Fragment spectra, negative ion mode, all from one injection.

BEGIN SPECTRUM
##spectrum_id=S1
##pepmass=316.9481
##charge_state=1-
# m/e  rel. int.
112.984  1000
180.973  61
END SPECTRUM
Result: Reads as inorganic or metal-containing ion. Estimated probability 0.65. Retention 930 s. CE 25.

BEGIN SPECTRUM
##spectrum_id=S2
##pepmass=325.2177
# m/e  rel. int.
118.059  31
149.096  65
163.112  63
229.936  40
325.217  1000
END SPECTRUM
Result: Ion formula probably C22H29O2-. Estimated probability 0.68. Retention 930 s. CE 25.

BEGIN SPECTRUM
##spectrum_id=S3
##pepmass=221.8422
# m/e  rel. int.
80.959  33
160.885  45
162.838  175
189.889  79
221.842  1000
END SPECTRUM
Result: Reads as inorganic or metal-containing ion. Estimated probability 0.80. Retention 929 s. CE 25.

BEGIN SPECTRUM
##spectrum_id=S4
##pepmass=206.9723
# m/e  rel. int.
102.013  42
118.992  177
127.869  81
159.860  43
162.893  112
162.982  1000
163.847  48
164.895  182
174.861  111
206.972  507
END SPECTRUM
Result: Reads as inorganic or metal-containing ion. Estimated probability 0.80. Retention 933 s. CE 25.

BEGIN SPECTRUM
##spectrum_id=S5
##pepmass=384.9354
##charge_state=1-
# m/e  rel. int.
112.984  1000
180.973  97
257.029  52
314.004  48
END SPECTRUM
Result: Reads as inorganic or metal-containing ion. Estimated probability 0.65. Retention 932 s. CE 25.

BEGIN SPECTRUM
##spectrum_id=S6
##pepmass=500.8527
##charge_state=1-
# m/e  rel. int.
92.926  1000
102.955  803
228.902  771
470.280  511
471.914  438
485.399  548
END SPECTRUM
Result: Reads as inorganic or metal-containing ion. A better scan would help confirm this. Estimated probability 0.78. Retention 934 s. CE 25.

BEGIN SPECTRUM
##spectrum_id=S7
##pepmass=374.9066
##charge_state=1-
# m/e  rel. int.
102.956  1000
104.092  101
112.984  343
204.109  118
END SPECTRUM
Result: Reads as inorganic or metal-containing ion. Estimated probability 0.65. Retention 929 s. CE 25.

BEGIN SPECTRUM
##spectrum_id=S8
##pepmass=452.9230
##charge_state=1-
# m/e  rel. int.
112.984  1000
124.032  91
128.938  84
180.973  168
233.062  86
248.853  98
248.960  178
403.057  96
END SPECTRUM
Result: Reads as inorganic or metal-containing ion. Estimated probability 0.80. Retention 935 s. CE 25.

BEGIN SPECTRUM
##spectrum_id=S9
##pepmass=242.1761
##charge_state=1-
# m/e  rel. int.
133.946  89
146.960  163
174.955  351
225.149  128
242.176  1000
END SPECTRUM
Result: Losses from the precursor: NH3 to 225.149. Ion formula probably C13H24NO3-. The call may need more than this one scan. Retention 934 s. CE 25.

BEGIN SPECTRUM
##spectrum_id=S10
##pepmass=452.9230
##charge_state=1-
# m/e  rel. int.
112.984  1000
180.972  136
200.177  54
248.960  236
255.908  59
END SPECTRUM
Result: Reads as inorganic or metal-containing ion. Estimated probability 0.80. Retention 928 s. CE 25.

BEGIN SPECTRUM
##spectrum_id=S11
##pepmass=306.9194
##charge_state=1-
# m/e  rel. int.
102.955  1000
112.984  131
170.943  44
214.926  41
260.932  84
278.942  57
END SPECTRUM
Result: Reads as inorganic or metal-containing ion. Estimated probability 0.80. Retention 930 s. CE 25.

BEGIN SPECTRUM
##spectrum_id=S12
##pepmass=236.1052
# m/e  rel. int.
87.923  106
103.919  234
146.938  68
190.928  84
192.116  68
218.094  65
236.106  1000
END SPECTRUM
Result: Reads as inorganic or metal-containing ion. Estimated probability 0.80. The spectrum may be mixed. Retention 934 s. CE 25.

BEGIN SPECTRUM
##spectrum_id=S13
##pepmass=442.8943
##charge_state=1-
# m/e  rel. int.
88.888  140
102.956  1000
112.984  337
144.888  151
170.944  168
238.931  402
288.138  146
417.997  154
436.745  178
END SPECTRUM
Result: Reads as inorganic or metal-containing ion. Estimated probability 0.80. Retention 933 s. CE 25.

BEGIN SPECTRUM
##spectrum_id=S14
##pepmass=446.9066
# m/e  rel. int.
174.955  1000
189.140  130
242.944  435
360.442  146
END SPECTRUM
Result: Reads as inorganic or metal-containing ion. Estimated probability 0.65. Retention 927 s. CE 25.

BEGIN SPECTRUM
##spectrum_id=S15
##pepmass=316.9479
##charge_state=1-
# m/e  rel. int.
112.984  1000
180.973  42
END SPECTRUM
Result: Reads as inorganic or metal-containing ion. Estimated probability 0.80. Retention 936 s. CE 25.

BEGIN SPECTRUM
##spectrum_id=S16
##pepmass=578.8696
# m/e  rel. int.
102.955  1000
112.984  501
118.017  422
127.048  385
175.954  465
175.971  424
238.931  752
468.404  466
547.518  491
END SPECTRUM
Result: Reads as inorganic or metal-containing ion. Estimated probability 0.65. Retention 929 s. CE 25.

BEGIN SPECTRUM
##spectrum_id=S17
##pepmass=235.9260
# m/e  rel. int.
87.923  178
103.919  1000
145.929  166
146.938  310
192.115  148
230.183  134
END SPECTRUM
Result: Reads as inorganic or metal-containing ion. Estimated probability 0.80. Retention 928 s. CE 25.

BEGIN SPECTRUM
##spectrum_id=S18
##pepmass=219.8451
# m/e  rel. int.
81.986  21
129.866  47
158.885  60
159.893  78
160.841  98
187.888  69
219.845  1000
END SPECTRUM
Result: Reads as inorganic or metal-containing ion. Estimated probability 0.80. Retention 927 s. CE 25.

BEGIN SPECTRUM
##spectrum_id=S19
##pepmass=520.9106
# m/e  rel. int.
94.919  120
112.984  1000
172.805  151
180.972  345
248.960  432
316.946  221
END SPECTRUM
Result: Reads as inorganic or metal-containing ion. Estimated probability 0.80. Retention 937 s. CE 25.

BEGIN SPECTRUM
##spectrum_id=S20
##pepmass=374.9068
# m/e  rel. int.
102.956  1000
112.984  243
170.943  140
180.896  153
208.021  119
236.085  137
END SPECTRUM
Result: Probably not a sample metabolite as such: salt cluster ion, C5H5O10ClNa5-. Estimated probability 0.97. Retention 937 s. CE 25.

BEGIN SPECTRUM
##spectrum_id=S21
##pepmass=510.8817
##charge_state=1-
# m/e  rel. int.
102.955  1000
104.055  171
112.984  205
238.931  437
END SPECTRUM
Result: Reads as inorganic or metal-containing ion. Estimated probability 0.80. Retention 929 s. CE 25.

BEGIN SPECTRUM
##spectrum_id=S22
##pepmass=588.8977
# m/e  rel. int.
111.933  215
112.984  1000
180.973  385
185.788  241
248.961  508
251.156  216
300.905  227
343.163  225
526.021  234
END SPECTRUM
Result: Reads as inorganic or metal-containing ion. Estimated probability 0.80. Retention 934 s. CE 25.

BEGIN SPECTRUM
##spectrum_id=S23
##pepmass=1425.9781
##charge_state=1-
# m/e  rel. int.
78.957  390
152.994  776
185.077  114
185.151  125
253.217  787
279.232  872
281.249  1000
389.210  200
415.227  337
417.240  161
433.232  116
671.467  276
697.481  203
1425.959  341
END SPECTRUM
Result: Ion formula probably C79H143O17P2-. Class: Glycerophospholipids. Estimated probability 0.69. Retention 927 s. CE 25.

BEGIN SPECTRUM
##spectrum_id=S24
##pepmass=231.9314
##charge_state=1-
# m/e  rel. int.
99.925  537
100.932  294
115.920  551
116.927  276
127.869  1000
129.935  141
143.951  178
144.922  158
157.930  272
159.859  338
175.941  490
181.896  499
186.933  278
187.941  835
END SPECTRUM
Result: Reads as inorganic or metal-containing ion. Estimated probability 0.80. Retention 932 s. CE 25.

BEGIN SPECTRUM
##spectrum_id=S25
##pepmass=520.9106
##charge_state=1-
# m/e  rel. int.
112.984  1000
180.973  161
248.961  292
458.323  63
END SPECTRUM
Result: Reads as inorganic or metal-containing ion. Estimated probability 0.80. Retention 928 s. CE 25.

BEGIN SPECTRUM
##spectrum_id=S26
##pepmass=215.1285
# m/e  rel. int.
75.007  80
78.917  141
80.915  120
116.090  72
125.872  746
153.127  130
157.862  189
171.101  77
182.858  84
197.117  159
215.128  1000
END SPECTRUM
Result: Losses from the precursor: H2O to 197.117. Ion formula probably C11H19O4-. A better scan would help confirm this. Retention 936 s. CE 25.

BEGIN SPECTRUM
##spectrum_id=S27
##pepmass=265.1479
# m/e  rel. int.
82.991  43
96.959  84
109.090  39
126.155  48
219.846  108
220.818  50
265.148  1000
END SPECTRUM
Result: Reads as inorganic or metal-containing ion. Estimated probability 0.80. Retention 932 s. CE 25.

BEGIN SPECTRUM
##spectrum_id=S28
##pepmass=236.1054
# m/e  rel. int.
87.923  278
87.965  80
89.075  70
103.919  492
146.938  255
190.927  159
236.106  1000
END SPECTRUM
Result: Reads as inorganic or metal-containing ion. Estimated probability 0.80. The spectrum may be mixed. Retention 926 s. CE 25.

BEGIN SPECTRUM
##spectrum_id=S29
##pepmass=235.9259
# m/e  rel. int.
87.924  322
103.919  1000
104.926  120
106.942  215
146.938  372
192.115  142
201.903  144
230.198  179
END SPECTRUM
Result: Reads as inorganic or metal-containing ion. Estimated probability 0.80. Retention 937 s. CE 25.

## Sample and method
MS platform: Thermo Q Exactive Orbitrap
Preparation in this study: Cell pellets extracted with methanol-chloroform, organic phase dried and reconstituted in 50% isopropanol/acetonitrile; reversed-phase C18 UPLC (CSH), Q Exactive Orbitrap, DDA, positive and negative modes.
Method: negative ion mode
Run type: pooled QC
Sample metadata: chromatography: Reversed phase; ACQUITY UPLC CSH C18 (150 x 2.1mm,1.7um); material: Renal cancer cells (RCC4)
Title: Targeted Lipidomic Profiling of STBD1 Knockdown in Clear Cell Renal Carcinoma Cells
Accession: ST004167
